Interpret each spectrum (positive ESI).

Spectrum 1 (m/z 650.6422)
MZ=95.0851 | RelativeIntensity=4 | ann=C7H11+; MZ=96.0814 | RelativeIntensity=3; MZ=159.0736 | RelativeIntensity=3; MZ=162.1188 | RelativeIntensity=5; MZ=220.7552 | RelativeIntensity=4; MZ=252.2640 | RelativeIntensity=10; MZ=254.2849 | RelativeIntensity=4; MZ=264.2686 | RelativeIntensity=100 | ann=C18H34N+; MZ=265.2668 | RelativeIntensity=16; MZ=266.2818 | RelativeIntensity=10 | ann=C18H36N+; MZ=277.1766 | RelativeIntensity=4; MZ=282.2841 | RelativeIntensity=5; MZ=283.2787 | RelativeIntensity=9; MZ=284.2947 | RelativeIntensity=20 | ann=C18H38NO+; MZ=302.3012 | RelativeIntensity=6; MZ=477.3599 | RelativeIntensity=4; MZ=519.4597 | RelativeIntensity=3; MZ=614.6140 | RelativeIntensity=4; MZ=632.6302 | RelativeIntensity=38 | ann=C42H82NO2+; MZ=633.6320 | RelativeIntensity=22; MZ=648.4627 | RelativeIntensity=5; MZ=650.6482 | RelativeIntensity=3 | ann=precursor
Result: Likely the lipid Cer 42:1;O2 (C42H83NO3, [M+H]+). This scan alone may not settle the call. Confidence 0.70. It comes off at 10.4 min.

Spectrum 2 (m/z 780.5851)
MZ=135.1164 | RelativeIntensity=4; MZ=146.9806 | RelativeIntensity=15; MZ=184.0729 | RelativeIntensity=100; MZ=307.3009 | RelativeIntensity=5 | ann=C21H39O+; MZ=337.2733 | RelativeIntensity=8 | ann=C21H37O3+; MZ=339.2920 | RelativeIntensity=4; MZ=355.0716 | RelativeIntensity=6; MZ=361.2711 | RelativeIntensity=11 | ann=C23H37O3+; MZ=362.2793 | RelativeIntensity=4 | ann=C19H41NO3P+; MZ=385.2719 | RelativeIntensity=5; MZ=387.2912 | RelativeIntensity=15; MZ=388.2976 | RelativeIntensity=6; MZ=389.3018 | RelativeIntensity=7 | ann=C25H41O3+; MZ=392.2912 | RelativeIntensity=7; MZ=577.5129 | RelativeIntensity=5; MZ=599.4980 | RelativeIntensity=10; MZ=637.5482 | RelativeIntensity=7; MZ=641.5864 | RelativeIntensity=4 | ann=C43H77O3+; MZ=721.4814 | RelativeIntensity=4; MZ=723.5013 | RelativeIntensity=8; MZ=778.5616 | RelativeIntensity=4; MZ=780.5846 | RelativeIntensity=8 | ann=precursor
Result: Best ion formula, uncertain: C45H83NO7P+. It comes off at 10.7 min.

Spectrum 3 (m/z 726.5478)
MZ=135.1155 | RelativeIntensity=14 | ann=C10H15+; MZ=146.9814 | RelativeIntensity=22; MZ=184.0732 | RelativeIntensity=100; MZ=184.1145 | RelativeIntensity=10; MZ=185.0788 | RelativeIntensity=19; MZ=292.2951 | RelativeIntensity=10; MZ=307.2943 | RelativeIntensity=13; MZ=337.2738 | RelativeIntensity=78 | ann=C21H37O3+; MZ=339.2874 | RelativeIntensity=97 | ann=C21H39O3+; MZ=340.2907 | RelativeIntensity=15; MZ=361.2709 | RelativeIntensity=14 | ann=C23H37O3+; MZ=363.2868 | RelativeIntensity=21 | ann=C23H39O3+; MZ=364.2567 | RelativeIntensity=12; MZ=392.2908 | RelativeIntensity=10; MZ=542.4917 | RelativeIntensity=69 | ann=C36H64NO2+; MZ=543.4982 | RelativeIntensity=46; MZ=585.5255 | RelativeIntensity=10 | ann=C39H69O3+; MZ=587.5524 | RelativeIntensity=10; MZ=666.4812 | RelativeIntensity=71 | ann=C38H69NO6P+; MZ=667.4883 | RelativeIntensity=43; MZ=681.4800 | RelativeIntensity=22 | ann=C39H70O7P+; MZ=724.5300 | RelativeIntensity=13
Result: Best ion formula, uncertain: C41H77NO7P+. Class: Glycerophospholipids. Confidence 0.79. It comes off at 10.7 min.

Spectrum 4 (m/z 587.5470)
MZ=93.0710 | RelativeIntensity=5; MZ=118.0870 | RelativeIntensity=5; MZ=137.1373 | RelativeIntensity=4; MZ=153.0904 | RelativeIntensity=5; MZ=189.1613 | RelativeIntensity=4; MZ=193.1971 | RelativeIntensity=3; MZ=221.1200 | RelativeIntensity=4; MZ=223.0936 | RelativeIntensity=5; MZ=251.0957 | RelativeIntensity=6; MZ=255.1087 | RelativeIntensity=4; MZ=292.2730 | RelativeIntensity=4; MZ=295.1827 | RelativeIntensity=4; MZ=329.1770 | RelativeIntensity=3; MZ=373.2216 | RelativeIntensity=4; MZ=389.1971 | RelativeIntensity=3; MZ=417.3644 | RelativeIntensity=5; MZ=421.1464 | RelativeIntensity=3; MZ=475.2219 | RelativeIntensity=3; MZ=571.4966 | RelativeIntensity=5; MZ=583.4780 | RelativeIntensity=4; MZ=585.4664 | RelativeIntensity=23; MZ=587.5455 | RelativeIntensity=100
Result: Best ion formula, uncertain: C36H72N2NaO2+. Another ion of the same compound would help confirm this. It comes off at 10.7 min.

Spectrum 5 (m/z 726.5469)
MZ=86.0939 | RelativeIntensity=14; MZ=135.1173 | RelativeIntensity=16 | ann=C10H15+; MZ=146.9824 | RelativeIntensity=13 | ann=C4H4O4P+; MZ=164.0094 | RelativeIntensity=25 | ann=C4H7NO4P+; MZ=184.0713 | RelativeIntensity=72; MZ=307.3019 | RelativeIntensity=10; MZ=337.2745 | RelativeIntensity=83 | ann=C21H37O3+; MZ=338.2754 | RelativeIntensity=30; MZ=339.2860 | RelativeIntensity=80 | ann=C21H39O3+; MZ=340.2909 | RelativeIntensity=16; MZ=361.2707 | RelativeIntensity=22 | ann=C23H37O3+; MZ=363.2885 | RelativeIntensity=53 | ann=C23H39O3+; MZ=390.2740 | RelativeIntensity=20 | ann=C20H41NO4P+; MZ=542.4896 | RelativeIntensity=82 | ann=C36H64NO2+; MZ=543.4962 | RelativeIntensity=25; MZ=585.5271 | RelativeIntensity=20 | ann=C39H69O3+; MZ=586.5274 | RelativeIntensity=14 | ann=C35H73NO3P+; MZ=587.5477 | RelativeIntensity=12; MZ=666.4821 | RelativeIntensity=100 | ann=C38H69NO6P+; MZ=667.4746 | RelativeIntensity=37; MZ=668.4927 | RelativeIntensity=15; MZ=681.4760 | RelativeIntensity=17
Result: Best ion formula, uncertain: C41H77NO7P+. Class: Glycerophospholipids. This scan alone may not settle the call. Confidence 0.90. It comes off at 10.7 min.

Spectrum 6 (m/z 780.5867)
MZ=146.9816 | RelativeIntensity=14; MZ=164.0074 | RelativeIntensity=5; MZ=184.0727 | RelativeIntensity=100; MZ=185.0801 | RelativeIntensity=5 | ann=C9H13O4+; MZ=337.2751 | RelativeIntensity=5; MZ=339.2842 | RelativeIntensity=4; MZ=361.2721 | RelativeIntensity=11 | ann=C23H37O3+; MZ=362.2729 | RelativeIntensity=5; MZ=363.2841 | RelativeIntensity=3; MZ=387.2918 | RelativeIntensity=12; MZ=388.2920 | RelativeIntensity=7; MZ=389.3092 | RelativeIntensity=4; MZ=390.3095 | RelativeIntensity=3; MZ=578.5159 | RelativeIntensity=3; MZ=597.4791 | RelativeIntensity=4; MZ=599.5036 | RelativeIntensity=8 | ann=C39H67O4+; MZ=600.5048 | RelativeIntensity=7 | ann=C35H71NO4P+; MZ=641.5931 | RelativeIntensity=3; MZ=723.4936 | RelativeIntensity=8; MZ=724.5139 | RelativeIntensity=3; MZ=735.5348 | RelativeIntensity=3; MZ=780.5851 | RelativeIntensity=5 | ann=precursor
Result: Best ion formula, uncertain: C45H83NO7P+. It comes off at 10.6 min.

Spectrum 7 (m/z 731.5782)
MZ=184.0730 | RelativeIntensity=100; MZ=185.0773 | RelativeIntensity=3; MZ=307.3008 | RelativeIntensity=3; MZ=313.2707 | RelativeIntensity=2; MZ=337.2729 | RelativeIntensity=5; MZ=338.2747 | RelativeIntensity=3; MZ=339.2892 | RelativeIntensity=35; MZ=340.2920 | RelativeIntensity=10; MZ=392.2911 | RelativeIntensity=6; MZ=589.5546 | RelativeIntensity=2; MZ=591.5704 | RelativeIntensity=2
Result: Ion formula C41H81NO7P+; adduct and structure open. Class: Glycerophospholipids. The selected precursor is its M+1 isotope peak. Confidence 0.96. It comes off at 10.0 min.

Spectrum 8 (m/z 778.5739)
MZ=121.0990 | RelativeIntensity=2; MZ=164.0088 | RelativeIntensity=3; MZ=184.0733 | RelativeIntensity=100; MZ=184.1091 | RelativeIntensity=3; MZ=185.0764 | RelativeIntensity=15; MZ=186.0782 | RelativeIntensity=3; MZ=361.2762 | RelativeIntensity=11; MZ=385.2711 | RelativeIntensity=5; MZ=387.2886 | RelativeIntensity=17 | ann=C25H39O3+; MZ=388.2946 | RelativeIntensity=2; MZ=389.3032 | RelativeIntensity=8 | ann=C25H41O3+; MZ=390.3049 | RelativeIntensity=2; MZ=392.2930 | RelativeIntensity=3; MZ=597.4814 | RelativeIntensity=3; MZ=599.5050 | RelativeIntensity=4; MZ=637.5530 | RelativeIntensity=4; MZ=723.4937 | RelativeIntensity=4; MZ=734.5118 | RelativeIntensity=2; MZ=774.6300 | RelativeIntensity=3; MZ=775.5425 | RelativeIntensity=2; MZ=775.6235 | RelativeIntensity=3; MZ=776.5601 | RelativeIntensity=3
Result: Best ion formula, uncertain: C45H81NO7P+. Confidence 0.76. It comes off at 10.5 min.

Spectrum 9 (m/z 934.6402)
MZ=415.1739 | RelativeIntensity=51 | ann=C23H27O7+; MZ=416.1785 | RelativeIntensity=12; MZ=471.2372 | RelativeIntensity=66 | ann=C27H35O7+; MZ=472.2378 | RelativeIntensity=21; MZ=527.2986 | RelativeIntensity=100 | ann=C31H43O7+; MZ=528.3038 | RelativeIntensity=29; MZ=563.2266 | RelativeIntensity=23; MZ=581.2388 | RelativeIntensity=54 | ann=C32H37O10+; MZ=582.2375 | RelativeIntensity=25; MZ=583.3591 | RelativeIntensity=20 | ann=C35H51O7+; MZ=619.2892 | RelativeIntensity=16; MZ=637.2994 | RelativeIntensity=68 | ann=C36H45O10+; MZ=638.3013 | RelativeIntensity=22; MZ=639.4263 | RelativeIntensity=21 | ann=C39H59O7+; MZ=675.3484 | RelativeIntensity=20; MZ=693.3654 | RelativeIntensity=64 | ann=C40H53O10+; MZ=694.3688 | RelativeIntensity=32; MZ=731.4145 | RelativeIntensity=31; MZ=732.4169 | RelativeIntensity=16; MZ=749.4243 | RelativeIntensity=65 | ann=C44H61O10+; MZ=750.4317 | RelativeIntensity=21; MZ=934.6306 | RelativeIntensity=12 | ann=precursor
Result: Best ion formula, uncertain: C56H88NO10+. Another ion of the same compound would help confirm this. Confidence 0.68. It comes off at 10.1 min.

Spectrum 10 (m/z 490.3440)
MZ=249.0661 | RelativeIntensity=11 | ann=C13H14O3P+; MZ=305.1296 | RelativeIntensity=46 | ann=C17H22O3P+; MZ=306.1342 | RelativeIntensity=8; MZ=361.1916 | RelativeIntensity=100 | ann=C21H30O3P+; MZ=362.1956 | RelativeIntensity=24; MZ=363.1980 | RelativeIntensity=3; MZ=417.2526 | RelativeIntensity=31 | ann=C25H38O3P+; MZ=418.2539 | RelativeIntensity=7; MZ=419.2599 | RelativeIntensity=3; MZ=473.3165 | RelativeIntensity=11 | ann=C29H46O3P+; MZ=474.3168 | RelativeIntensity=3
Result: Best ion formula, uncertain: C29H49NO3P+. Class: Benzene and substituted derivatives. This scan alone may not settle the call. Confidence 0.77. It comes off at 9.8 min.
Candidates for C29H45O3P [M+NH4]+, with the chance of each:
  bis(2,4-ditert-butylphenyl) methyl phosphite, COP(Oc1ccc(C(C)(C)C)cc1C(C)(C)C)Oc1ccc(C(C)(C)C)cc1C(C)(C)C (29%)
  CC(C)(C)c1ccc(OP(C)(=O)Oc2ccc(C(C)(C)C)cc2C(C)(C)C)c(C(C)(C)C)c1 (8%)
  not listed (63%)

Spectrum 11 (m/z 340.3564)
MZ=86.0320 | RelativeIntensity=5; MZ=98.1065 | RelativeIntensity=6; MZ=100.0742 | RelativeIntensity=11 | ann=C5H10NO+; MZ=102.0901 | RelativeIntensity=5 | ann=C5H12NO+; MZ=112.0483 | RelativeIntensity=8; MZ=116.1088 | RelativeIntensity=15; MZ=132.0992 | RelativeIntensity=6; MZ=139.1097 | RelativeIntensity=5; MZ=153.0748 | RelativeIntensity=5; MZ=162.1049 | RelativeIntensity=6; MZ=164.1159 | RelativeIntensity=5; MZ=184.0750 | RelativeIntensity=6; MZ=193.0020 | RelativeIntensity=5; MZ=201.2034 | RelativeIntensity=4; MZ=209.1977 | RelativeIntensity=5; MZ=284.2915 | RelativeIntensity=100 | ann=C18H38NO+; MZ=285.2961 | RelativeIntensity=36; MZ=303.3024 | RelativeIntensity=5; MZ=338.3490 | RelativeIntensity=4; MZ=340.3595 | RelativeIntensity=81 | ann=precursor
Result: Likely formula C22H45NO ([M+H]+, ion C22H46NO+). This scan alone may not settle the call. Confidence 0.74. It comes off at 10.0 min.
Candidates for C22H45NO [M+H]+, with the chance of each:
  N-butyloctadecanamide, CCCCCCCCCCCCCCCCCC(=O)NCCCC (31%)
  not listed (69%)

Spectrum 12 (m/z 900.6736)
MZ=102.0912 | RelativeIntensity=3; MZ=184.0726 | RelativeIntensity=100; MZ=351.2201 | RelativeIntensity=5; MZ=448.3179 | RelativeIntensity=4; MZ=451.1084 | RelativeIntensity=4; MZ=452.2778 | RelativeIntensity=5; MZ=510.2605 | RelativeIntensity=3; MZ=544.5499 | RelativeIntensity=4; MZ=695.6337 | RelativeIntensity=4; MZ=716.5922 | RelativeIntensity=4; MZ=725.5520 | RelativeIntensity=8 | ann=C42H78O7P+; MZ=726.5569 | RelativeIntensity=4; MZ=763.6212 | RelativeIntensity=3; MZ=834.6647 | RelativeIntensity=3; MZ=837.5861 | RelativeIntensity=4; MZ=839.5821 | RelativeIntensity=15; MZ=840.5884 | RelativeIntensity=3; MZ=841.6035 | RelativeIntensity=12 | ann=C51H86O7P+; MZ=842.6107 | RelativeIntensity=9 | ann=C50H85NO7P+; MZ=843.6219 | RelativeIntensity=4; MZ=898.6671 | RelativeIntensity=18; MZ=900.6828 | RelativeIntensity=25 | ann=precursor
Result: Likely formula C54H94NO7P ([M+H]+, ion C54H95NO7P+). This scan alone may not settle the call. Confidence 0.70. It comes off at 10.0 min.

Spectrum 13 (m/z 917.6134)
MZ=259.1669 | RelativeIntensity=21 | ann=C17H23O2+; MZ=415.1743 | RelativeIntensity=81 | ann=C23H27O7+; MZ=416.1763 | RelativeIntensity=21; MZ=471.2372 | RelativeIntensity=77 | ann=C27H35O7+; MZ=472.2408 | RelativeIntensity=22; MZ=527.2991 | RelativeIntensity=100 | ann=C31H43O7+; MZ=528.3032 | RelativeIntensity=30; MZ=563.2252 | RelativeIntensity=18 | ann=C32H35O9+; MZ=581.2383 | RelativeIntensity=59 | ann=C32H37O10+; MZ=582.2399 | RelativeIntensity=27; MZ=583.2444 | RelativeIntensity=9; MZ=583.3607 | RelativeIntensity=10 | ann=C35H51O7+; MZ=619.2894 | RelativeIntensity=18 | ann=C36H43O9+; MZ=637.2985 | RelativeIntensity=33 | ann=C36H45O10+; MZ=638.3055 | RelativeIntensity=20; MZ=639.4281 | RelativeIntensity=11 | ann=C39H59O7+; MZ=675.3524 | RelativeIntensity=22 | ann=C40H51O9+; MZ=676.3525 | RelativeIntensity=12; MZ=693.3633 | RelativeIntensity=30 | ann=C40H53O10+; MZ=694.3674 | RelativeIntensity=12; MZ=731.4125 | RelativeIntensity=26 | ann=C44H59O9+; MZ=749.4288 | RelativeIntensity=16 | ann=C44H61O10+
Result: [M+H]+ of C56H84O10; best candidate, uncertain: CC(C)(C)c1cc(CCC(=O)OCC(CO)(COC(=O)CCc2cc(C(C)(C)C)c(O)c(C(C)(C)C)c2)COC(=O)CCc2cc(C(C)(C)C)c(O)c(C(C)(C)C)c2)cc(C(C)(C)C)c1O. This scan alone may not settle the call. Confidence 0.60. It comes off at 10.1 min.
Candidates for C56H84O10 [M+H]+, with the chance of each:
  CC(C)(C)c1cc(CCC(=O)OCC(CO)(COC(=O)CCc2cc(C(C)(C)C)c(O)c(C(C)(C)C)c2)COC(=O)CCc2cc(C(C)(C)C)c(O)c(C(C)(C)C)c2)cc(C(C)(C)C)c1O (60%)
  not listed (40%)

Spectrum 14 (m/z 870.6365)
MZ=86.0978 | RelativeIntensity=8; MZ=146.9817 | RelativeIntensity=16; MZ=163.0713 | RelativeIntensity=6; MZ=164.9879 | RelativeIntensity=6; MZ=182.1169 | RelativeIntensity=6 | ann=C10H16NO2+; MZ=184.0734 | RelativeIntensity=100; MZ=185.0809 | RelativeIntensity=22 | ann=C9H13O4+; MZ=305.9797 | RelativeIntensity=9; MZ=457.2486 | RelativeIntensity=6; MZ=559.5327 | RelativeIntensity=6; MZ=619.4704 | RelativeIntensity=6; MZ=665.5925 | RelativeIntensity=9; MZ=670.6275 | RelativeIntensity=6; MZ=687.5679 | RelativeIntensity=8; MZ=689.6033 | RelativeIntensity=8; MZ=811.5610 | RelativeIntensity=16 | ann=C49H80O7P+; MZ=812.5624 | RelativeIntensity=7; MZ=813.5736 | RelativeIntensity=21 | ann=C49H82O7P+; MZ=814.5922 | RelativeIntensity=8; MZ=815.5987 | RelativeIntensity=15 | ann=C49H84O7P+; MZ=868.4949 | RelativeIntensity=14; MZ=870.6302 | RelativeIntensity=34 | ann=precursor
Result: A weak lead: PC 44:7, C52H90NO8P, [M+H-H2O]+. Confidence 0.58. It comes off at 10.5 min.

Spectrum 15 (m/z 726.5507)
MZ=109.1006 | RelativeIntensity=6 | ann=C8H13+; MZ=146.9840 | RelativeIntensity=16; MZ=184.0730 | RelativeIntensity=24; MZ=307.3007 | RelativeIntensity=7 | ann=C21H39O+; MZ=337.2731 | RelativeIntensity=65 | ann=C21H37O3+; MZ=338.2778 | RelativeIntensity=13; MZ=339.2882 | RelativeIntensity=58 | ann=C21H39O3+; MZ=361.2736 | RelativeIntensity=19 | ann=C23H37O3+; MZ=363.2884 | RelativeIntensity=27 | ann=C23H39O3+; MZ=364.2589 | RelativeIntensity=13; MZ=364.2891 | RelativeIntensity=8; MZ=368.3515 | RelativeIntensity=7 | ann=C23H46NO2+; MZ=390.2742 | RelativeIntensity=11; MZ=392.2928 | RelativeIntensity=7 | ann=C27H38NO+; MZ=542.4898 | RelativeIntensity=100 | ann=C36H64NO2+; MZ=543.4972 | RelativeIntensity=26 | ann=C33H67O5+; MZ=544.4989 | RelativeIntensity=7; MZ=587.5450 | RelativeIntensity=7; MZ=666.4819 | RelativeIntensity=85; MZ=667.4855 | RelativeIntensity=43; MZ=668.4844 | RelativeIntensity=6; MZ=726.5562 | RelativeIntensity=18 | ann=precursor
Result: A weak lead: HexCer 35:3;O3, C41H75NO9, [M+H]+. The call may need more than this one scan. Confidence 0.52. It comes off at 9.7 min.

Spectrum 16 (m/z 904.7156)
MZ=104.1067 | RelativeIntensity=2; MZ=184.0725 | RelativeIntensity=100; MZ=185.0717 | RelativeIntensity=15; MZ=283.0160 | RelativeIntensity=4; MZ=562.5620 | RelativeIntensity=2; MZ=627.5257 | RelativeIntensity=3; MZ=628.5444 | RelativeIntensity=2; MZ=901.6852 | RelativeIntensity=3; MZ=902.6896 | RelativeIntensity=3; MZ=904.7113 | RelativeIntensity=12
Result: Likely formula C54H98NO7P ([M+H]+, ion C54H99NO7P+). Class: Glycerophospholipids. Confidence 0.87. It comes off at 9.8 min.

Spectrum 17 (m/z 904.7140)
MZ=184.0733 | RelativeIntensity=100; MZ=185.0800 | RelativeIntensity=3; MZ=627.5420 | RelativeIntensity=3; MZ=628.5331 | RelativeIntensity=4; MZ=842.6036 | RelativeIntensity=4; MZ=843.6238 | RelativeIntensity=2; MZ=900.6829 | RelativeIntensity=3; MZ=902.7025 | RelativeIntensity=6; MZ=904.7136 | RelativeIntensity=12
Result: Likely formula C54H98NO7P ([M+H]+, ion C54H99NO7P+). Class: Glycerophospholipids. Confidence 0.87. It comes off at 9.9 min.

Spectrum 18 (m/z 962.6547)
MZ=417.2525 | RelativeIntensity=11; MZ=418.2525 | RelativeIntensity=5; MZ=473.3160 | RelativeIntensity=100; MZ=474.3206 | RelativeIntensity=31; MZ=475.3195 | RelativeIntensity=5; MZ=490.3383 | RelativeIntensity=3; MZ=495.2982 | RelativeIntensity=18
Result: Likely formula C29H45O3P ([2M+NH4]+, ion C58H94NO6P2+). Class: Benzene and substituted derivatives. Another ion of the same compound would help confirm this. Confidence 0.87. It comes off at 9.8 min.

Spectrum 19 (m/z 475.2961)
MZ=251.0462 | RelativeIntensity=100; MZ=252.0484 | RelativeIntensity=9; MZ=269.0543 | RelativeIntensity=2; MZ=307.1080 | RelativeIntensity=83 | ann=C16H20O4P+; MZ=308.1130 | RelativeIntensity=15; MZ=363.1715 | RelativeIntensity=54 | ann=C20H28O4P+; MZ=364.1770 | RelativeIntensity=9; MZ=419.2289 | RelativeIntensity=3
Result: Likely formula C28H43O4P ([M+H]+, ion C28H44O4P+). Class: Organic phosphoric acids and derivatives. Confidence 0.90. It comes off at 10.6 min.
Candidates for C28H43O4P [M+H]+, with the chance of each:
  bis(2,4-ditert-butylphenyl) hydrogen phosphate, CC(C)(C)c1ccc(OP(=O)(O)Oc2ccc(C(C)(C)C)cc2C(C)(C)C)c(C(C)(C)C)c1 (30%)
  bis(2,6-ditert-butylphenyl) hydrogen phosphate, CC(C)(C)c1cccc(C(C)(C)C)c1OP(=O)(O)Oc1c(C(C)(C)C)cccc1C(C)(C)C (7%)
  CC(C)(C)CC(C)(C)c1ccc(OP(=O)(O)Oc2ccc(C(C)(C)CC(C)(C)C)cc2)cc1 (4%)
  bis(3,5-ditert-butylphenyl) hydrogen phosphate, CC(C)(C)c1cc(OP(=O)(O)Oc2cc(C(C)(C)C)cc(C(C)(C)C)c2)cc(C(C)(C)C)c1 (3%)
  not listed (56%)

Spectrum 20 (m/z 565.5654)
MZ=157.9808 | RelativeIntensity=4; MZ=165.1122 | RelativeIntensity=4; MZ=177.0471 | RelativeIntensity=5; MZ=183.1578 | RelativeIntensity=4; MZ=195.0957 | RelativeIntensity=5; MZ=239.1245 | RelativeIntensity=5; MZ=255.1149 | RelativeIntensity=5; MZ=281.2933 | RelativeIntensity=13 | ann=C18H37N2+; MZ=282.2779 | RelativeIntensity=100 | ann=C18H36NO+; MZ=283.2794 | RelativeIntensity=21; MZ=284.2815 | RelativeIntensity=9; MZ=299.3080 | RelativeIntensity=9; MZ=309.1668 | RelativeIntensity=5; MZ=309.3393 | RelativeIntensity=13; MZ=310.3087 | RelativeIntensity=73 | ann=C20H40NO+; MZ=311.3086 | RelativeIntensity=23; MZ=327.3312 | RelativeIntensity=5; MZ=328.3490 | RelativeIntensity=6; MZ=338.3395 | RelativeIntensity=7 | ann=C22H44NO+; MZ=348.2561 | RelativeIntensity=5; MZ=527.3777 | RelativeIntensity=4; MZ=562.2859 | RelativeIntensity=5
Result: Likely N-[2-(hexadecanoylamino)ethyl]octadecanamide, CCCCCCCCCCCCCCCCCC(=O)NCCNC(=O)CCCCCCCCCCCCCCC or a close isomer (C36H72N2O2, [M+H]+). Class: Fatty Acyls. This scan alone may not settle the call. Confidence 0.74. It comes off at 10.3 min.
Candidates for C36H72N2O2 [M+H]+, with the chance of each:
  N-[2-(hexadecanoylamino)ethyl]octadecanamide, CCCCCCCCCCCCCCCCCC(=O)NCCNC(=O)CCCCCCCCCCCCCCC (74%)
  not listed (26%)

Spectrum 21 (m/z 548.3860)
MZ=165.0918 | RelativeIntensity=3; MZ=251.0463 | RelativeIntensity=12; MZ=307.1075 | RelativeIntensity=40 | ann=C16H20O4P+; MZ=308.1141 | RelativeIntensity=11; MZ=363.1716 | RelativeIntensity=100 | ann=C20H28O4P+; MZ=364.1750 | RelativeIntensity=22; MZ=365.1770 | RelativeIntensity=2; MZ=419.2342 | RelativeIntensity=29 | ann=C24H36O4P+; MZ=420.2390 | RelativeIntensity=11; MZ=475.2930 | RelativeIntensity=5 | ann=C28H44O4P+; MZ=476.2987 | RelativeIntensity=3; MZ=497.2776 | RelativeIntensity=3
Result: Likely formula C32H51O4P ([M+NH4]+, ion C32H55NO4P+). Confidence 0.82. It comes off at 10.6 min.
Candidates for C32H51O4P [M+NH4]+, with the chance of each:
  CCCCOP(=O)(Oc1ccc(C(C)(C)C)cc1C(C)(C)C)Oc1ccc(C(C)(C)C)cc1C(C)(C)C (in silico) (13%)
  not listed (87%)

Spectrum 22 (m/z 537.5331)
MZ=99.0419 | RelativeIntensity=4; MZ=129.0563 | RelativeIntensity=3; MZ=167.1410 | RelativeIntensity=3; MZ=183.0612 | RelativeIntensity=4; MZ=195.0994 | RelativeIntensity=4; MZ=207.1318 | RelativeIntensity=3; MZ=208.0670 | RelativeIntensity=3; MZ=266.2816 | RelativeIntensity=3; MZ=278.1459 | RelativeIntensity=3; MZ=281.2932 | RelativeIntensity=22 | ann=C18H37N2+; MZ=282.2808 | RelativeIntensity=100 | ann=C18H36NO+; MZ=282.3463 | RelativeIntensity=3; MZ=283.2816 | RelativeIntensity=14; MZ=299.3023 | RelativeIntensity=8 | ann=C18H39N2O+; MZ=303.1591 | RelativeIntensity=3; MZ=303.3148 | RelativeIntensity=3; MZ=319.1961 | RelativeIntensity=4; MZ=321.2553 | RelativeIntensity=3; MZ=335.1516 | RelativeIntensity=3; MZ=436.2323 | RelativeIntensity=3; MZ=480.3637 | RelativeIntensity=3; MZ=534.4023 | RelativeIntensity=3
Result: Likely formula C34H68N2O2 ([M+H]+, ion C34H69N2O2+). This scan alone may not settle the call. Confidence 0.76. It comes off at 10.5 min.
Candidates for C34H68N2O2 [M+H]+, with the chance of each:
  N-[2-(hexadecanoylamino)ethyl]hexadecanamide, CCCCCCCCCCCCCCCC(=O)NCCNC(=O)CCCCCCCCCCCCCCC (15%)
  2-hexyl-N-[2-(2-hexyldecanoylamino)ethyl]decanamide, CCCCCCCCC(CCCCCC)C(=O)NCCNC(=O)C(CCCCCC)CCCCCCCC (3%)
  not listed (82%)

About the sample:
Species: Homo sapiens
Instrument: maXis
Study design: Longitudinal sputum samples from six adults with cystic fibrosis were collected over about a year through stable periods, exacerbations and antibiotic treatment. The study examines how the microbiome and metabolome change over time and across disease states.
Clinical group: cystic fibrosis
Method: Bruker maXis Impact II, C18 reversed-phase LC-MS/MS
Extract: ethyl acetate and methanol
Material: sputum
Dataset: Longitudinal CF Sputum Samples
Repository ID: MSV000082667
